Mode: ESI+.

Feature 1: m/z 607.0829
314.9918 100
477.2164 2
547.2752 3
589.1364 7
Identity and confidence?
Ranked ion formulas (unconfirmed): C26H24O15P+ (35% of fragment height). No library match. RT 2.6 min.

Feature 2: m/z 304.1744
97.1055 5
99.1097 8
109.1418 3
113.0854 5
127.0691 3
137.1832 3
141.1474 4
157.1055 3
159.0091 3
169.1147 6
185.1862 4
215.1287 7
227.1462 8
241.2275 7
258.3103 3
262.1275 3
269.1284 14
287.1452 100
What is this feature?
Ion formula probably C14H26NO6+. This scan alone may not settle the call. RT 1.5 min.

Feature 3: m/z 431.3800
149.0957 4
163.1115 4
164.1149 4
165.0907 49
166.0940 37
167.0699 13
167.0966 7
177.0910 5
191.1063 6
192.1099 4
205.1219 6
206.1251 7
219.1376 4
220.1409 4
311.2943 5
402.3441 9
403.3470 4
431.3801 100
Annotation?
Low-mass fragments fit 167.0699 C9H11O3+, 165.0907 C10H13O2+, 163.1115 C11H15O+, 149.0957 C10H13O+. No confident formula. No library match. RT 16.0 min.

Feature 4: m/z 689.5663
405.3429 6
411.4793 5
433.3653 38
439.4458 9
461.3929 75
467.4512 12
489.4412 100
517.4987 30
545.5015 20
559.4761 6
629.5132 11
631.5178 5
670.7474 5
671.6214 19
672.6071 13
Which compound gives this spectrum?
Ion formula C41H78NaO6+; adduct and structure open. This scan alone may not settle the call. RT 25.3 min.

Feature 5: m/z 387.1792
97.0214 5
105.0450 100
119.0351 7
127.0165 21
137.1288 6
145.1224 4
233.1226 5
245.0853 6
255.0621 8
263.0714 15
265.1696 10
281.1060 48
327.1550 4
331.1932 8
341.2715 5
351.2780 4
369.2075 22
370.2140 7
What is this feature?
Low-mass fragments fit 119.0351 C5H3N4+, 105.0450 C6H5N2+. No confident formula. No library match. RT 3.7 min.

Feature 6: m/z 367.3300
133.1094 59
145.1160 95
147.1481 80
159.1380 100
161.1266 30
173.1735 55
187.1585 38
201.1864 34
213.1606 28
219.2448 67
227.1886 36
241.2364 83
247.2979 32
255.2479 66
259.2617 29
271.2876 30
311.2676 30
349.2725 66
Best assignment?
Mass differences fit C4H8 to 311.2676. Low-mass fragments fit 159.1380 C9H19O2+. No confident formula. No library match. RT 25.5 min.

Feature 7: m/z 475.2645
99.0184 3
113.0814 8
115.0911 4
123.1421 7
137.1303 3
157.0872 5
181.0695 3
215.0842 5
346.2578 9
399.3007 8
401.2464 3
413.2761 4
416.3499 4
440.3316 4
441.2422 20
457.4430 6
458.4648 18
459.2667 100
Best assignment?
Ion formula probably C25H40NaO7+. Some main peaks are unassigned, so the spectrum may be mixed. RT 1.1 min.

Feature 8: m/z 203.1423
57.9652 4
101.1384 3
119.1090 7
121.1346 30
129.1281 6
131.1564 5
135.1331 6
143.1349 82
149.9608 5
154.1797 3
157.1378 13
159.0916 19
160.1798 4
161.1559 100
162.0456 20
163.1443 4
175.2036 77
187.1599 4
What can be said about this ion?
Mass differences fit CH2O2 to 157.1378. Low-mass fragments fit 159.0916 C10H11N2+. No confident formula. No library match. RT 14.6 min.

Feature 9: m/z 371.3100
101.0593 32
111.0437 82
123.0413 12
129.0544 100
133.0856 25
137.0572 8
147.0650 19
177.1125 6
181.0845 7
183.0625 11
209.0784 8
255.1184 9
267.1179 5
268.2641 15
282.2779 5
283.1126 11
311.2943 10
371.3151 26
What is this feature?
Low-mass fragments fit 147.0650 C6H11O4+, 133.0856 C6H13O3+, 129.0544 C6H9O3+, 111.0437 C6H7O2+, 101.0593 C5H9O2+. No confident formula. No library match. RT 11.9 min.

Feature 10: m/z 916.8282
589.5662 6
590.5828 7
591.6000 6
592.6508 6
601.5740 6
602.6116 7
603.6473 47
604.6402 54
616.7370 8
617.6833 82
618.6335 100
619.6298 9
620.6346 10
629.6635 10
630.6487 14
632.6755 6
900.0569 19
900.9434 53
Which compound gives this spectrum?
Ion formula probably C58H110NO6+. RT 28.5 min.

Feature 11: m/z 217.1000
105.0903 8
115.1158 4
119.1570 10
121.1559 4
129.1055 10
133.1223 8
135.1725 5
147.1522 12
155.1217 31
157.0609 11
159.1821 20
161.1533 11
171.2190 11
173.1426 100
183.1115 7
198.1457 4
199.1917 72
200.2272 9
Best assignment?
Low-mass fragments fit 105.0903 C5H13O2+. No confident formula. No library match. RT 2.8 min.

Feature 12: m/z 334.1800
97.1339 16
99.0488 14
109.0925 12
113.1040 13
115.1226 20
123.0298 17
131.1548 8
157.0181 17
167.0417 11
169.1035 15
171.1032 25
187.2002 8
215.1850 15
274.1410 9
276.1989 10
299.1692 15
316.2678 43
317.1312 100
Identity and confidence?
Low-mass fragments fit 115.1226 C6H15N2+. No confident formula. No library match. RT 14.7 min.

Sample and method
MS platform: LTQ Velos ETD
Run type: pooled QC
Method: LC-MS/MS lipidomics positive mode
Project: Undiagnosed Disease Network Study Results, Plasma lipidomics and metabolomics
